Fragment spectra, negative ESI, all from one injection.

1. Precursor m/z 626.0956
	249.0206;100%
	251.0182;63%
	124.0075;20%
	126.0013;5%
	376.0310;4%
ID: Tentative formulas, best first: C29H24NO13S- (score 0.39, explains 100%). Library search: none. RT 280 s.

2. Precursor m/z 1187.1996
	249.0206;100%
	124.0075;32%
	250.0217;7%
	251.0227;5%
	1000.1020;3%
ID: Likely multiply charged ion. Another ion of the same compound would help confirm this. RT 280 s.

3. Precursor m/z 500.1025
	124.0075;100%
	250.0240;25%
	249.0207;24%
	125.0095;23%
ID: Tentative formulas, best first: C24H22NO9S- (score 0.09, explains 96%). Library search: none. RT 279 s.

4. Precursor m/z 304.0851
	124.0073;100% = C2H6NO3S-
	79.9576;6%
ID: Ion formula probably C12H18NO6S-. RT 283 s.

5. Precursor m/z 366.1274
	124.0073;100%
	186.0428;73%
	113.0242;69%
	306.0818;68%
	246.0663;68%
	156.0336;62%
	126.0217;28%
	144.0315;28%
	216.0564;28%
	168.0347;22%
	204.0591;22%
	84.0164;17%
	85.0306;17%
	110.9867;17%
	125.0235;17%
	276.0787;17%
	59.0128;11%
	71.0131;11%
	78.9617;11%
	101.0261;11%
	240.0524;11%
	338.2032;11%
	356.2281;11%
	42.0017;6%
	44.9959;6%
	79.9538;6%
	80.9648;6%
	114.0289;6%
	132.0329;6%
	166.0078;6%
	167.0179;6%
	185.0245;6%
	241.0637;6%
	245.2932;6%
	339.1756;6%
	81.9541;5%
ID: Small ions: 85.0306 C4H5O2-, 71.0131 C3H3O2-, 59.0128 C2H3O2-. Formula: undetermined. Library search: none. RT 283 s.

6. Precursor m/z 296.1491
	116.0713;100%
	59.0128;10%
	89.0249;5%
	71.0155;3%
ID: Small ions: 116.0713 C5H10NO2-, 89.0249 C3H5O3-, 59.0128 C2H3O2-. Formula: undetermined. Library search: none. RT 283 s.

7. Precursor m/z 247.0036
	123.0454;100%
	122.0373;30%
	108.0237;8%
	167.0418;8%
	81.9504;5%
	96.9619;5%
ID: Tentative formulas, best first: C9H9Cl2N2O2- (score 0.84, explains 75%). The first would be C9H10Cl2N2O2 as [M-H]-. If C9H9Cl2N2O2-: fragment formulas: 123.0454 C7H7O2-, 108.0237 C3H7ClNO-, 96.9619 C2H3Cl2-. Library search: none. RT 279 s.

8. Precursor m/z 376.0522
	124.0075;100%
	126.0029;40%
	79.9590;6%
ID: Formula: undetermined. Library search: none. RT 279 s.

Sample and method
Source: Haliotis discus hannai
Mass spectrometer: ABI Sciex 5600 TripleTOF
Preparation in this study: Hepatopancreas of three pooled abalones ground in liquid nitrogen, extracted with methanol:acetonitrile:water 2:2:1, dried and reconstituted; HILIC UHPLC (BEH Amide) on TripleTOF 6600, positive and negative mode.
Treatment: 31 °C acute heat for 3 hours
Acclimation: 30 °C for 62 days
Method: negative ion mode, HILIC
Material: hepatopancreas
Run details: chromatography: HILIC; Acquity UPLC BEH Amide (100 x 2.1mm, 1.7µm)
Study: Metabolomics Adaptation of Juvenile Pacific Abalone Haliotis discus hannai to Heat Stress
